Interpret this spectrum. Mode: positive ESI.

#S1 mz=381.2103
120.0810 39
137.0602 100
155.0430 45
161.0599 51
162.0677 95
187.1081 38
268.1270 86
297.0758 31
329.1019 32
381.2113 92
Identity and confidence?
Small ions: 137.0602 C8H9O2+, 120.0810 C8H10N+. Often a marker: 120.0810 (phenylalanine immonium); isomers are possible. No formula scored well. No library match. Retention 2.6 min.

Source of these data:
Organism or sample type: Homo sapiens
MS platform: Q Exactive
Study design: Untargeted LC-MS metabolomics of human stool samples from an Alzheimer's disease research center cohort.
Material: stool
Dataset: U19 Stanford ADRC Samples
MassIVE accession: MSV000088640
